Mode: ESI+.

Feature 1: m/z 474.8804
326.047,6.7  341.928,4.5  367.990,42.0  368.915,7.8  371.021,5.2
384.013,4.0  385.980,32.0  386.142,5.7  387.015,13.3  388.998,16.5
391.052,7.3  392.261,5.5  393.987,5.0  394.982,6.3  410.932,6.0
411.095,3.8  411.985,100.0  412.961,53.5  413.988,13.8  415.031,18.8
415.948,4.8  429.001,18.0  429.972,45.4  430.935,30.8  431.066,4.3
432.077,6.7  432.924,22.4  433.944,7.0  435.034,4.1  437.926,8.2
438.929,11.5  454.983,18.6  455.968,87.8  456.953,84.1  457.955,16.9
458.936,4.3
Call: Reads as inorganic or metal-containing ion. (p = 0.65). Elutes at 2.4 min.

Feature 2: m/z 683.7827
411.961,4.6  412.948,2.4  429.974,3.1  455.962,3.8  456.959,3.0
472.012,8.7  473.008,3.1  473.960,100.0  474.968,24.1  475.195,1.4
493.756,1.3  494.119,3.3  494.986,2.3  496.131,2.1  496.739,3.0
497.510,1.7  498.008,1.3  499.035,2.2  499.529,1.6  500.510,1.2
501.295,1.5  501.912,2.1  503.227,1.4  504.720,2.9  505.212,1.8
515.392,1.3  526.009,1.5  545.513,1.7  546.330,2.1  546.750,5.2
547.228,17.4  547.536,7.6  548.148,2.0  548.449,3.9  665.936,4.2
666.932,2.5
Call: Reads as inorganic or metal-containing ion. (p = 0.65). Elutes at 2.5 min.

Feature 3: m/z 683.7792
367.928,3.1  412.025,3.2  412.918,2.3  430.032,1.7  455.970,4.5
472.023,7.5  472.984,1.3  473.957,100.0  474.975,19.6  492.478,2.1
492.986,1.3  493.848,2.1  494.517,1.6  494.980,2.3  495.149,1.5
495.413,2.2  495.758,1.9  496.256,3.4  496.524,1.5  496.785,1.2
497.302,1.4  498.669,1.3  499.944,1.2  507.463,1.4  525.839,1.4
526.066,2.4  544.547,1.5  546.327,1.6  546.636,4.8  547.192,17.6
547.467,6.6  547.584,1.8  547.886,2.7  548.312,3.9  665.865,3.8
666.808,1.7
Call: Reads as inorganic or metal-containing ion. (p = 0.65). Elutes at 2.6 min.

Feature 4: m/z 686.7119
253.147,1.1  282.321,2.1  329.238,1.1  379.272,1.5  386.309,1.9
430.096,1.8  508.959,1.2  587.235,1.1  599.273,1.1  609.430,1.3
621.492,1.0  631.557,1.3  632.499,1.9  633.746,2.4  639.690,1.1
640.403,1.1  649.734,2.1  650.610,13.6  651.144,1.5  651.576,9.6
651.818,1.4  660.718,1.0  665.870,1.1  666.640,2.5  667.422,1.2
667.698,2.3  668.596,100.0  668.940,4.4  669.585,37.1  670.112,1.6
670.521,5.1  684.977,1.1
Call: Reads as inorganic or metal-containing ion. (p = 0.65). Elutes at 18.1 min.

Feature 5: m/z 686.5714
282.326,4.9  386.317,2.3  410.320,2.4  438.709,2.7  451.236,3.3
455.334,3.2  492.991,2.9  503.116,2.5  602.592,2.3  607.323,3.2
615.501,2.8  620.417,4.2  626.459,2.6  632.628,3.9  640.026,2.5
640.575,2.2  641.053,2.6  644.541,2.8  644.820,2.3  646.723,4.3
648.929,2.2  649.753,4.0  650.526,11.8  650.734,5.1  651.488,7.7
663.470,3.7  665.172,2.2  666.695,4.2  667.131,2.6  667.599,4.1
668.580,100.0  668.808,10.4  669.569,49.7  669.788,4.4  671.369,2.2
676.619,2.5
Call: Reads as inorganic or metal-containing ion. (p = 0.65). Elutes at 18.3 min.

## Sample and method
Sample origin: Fungi
Acquired on: amaZon X
Preparation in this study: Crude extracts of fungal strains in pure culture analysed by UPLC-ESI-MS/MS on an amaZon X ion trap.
Run details: method: UPLC-ESI-MS/MS, amaZon X; setting: root endosphere isolate; material: crude extract of pure fungal culture
Project: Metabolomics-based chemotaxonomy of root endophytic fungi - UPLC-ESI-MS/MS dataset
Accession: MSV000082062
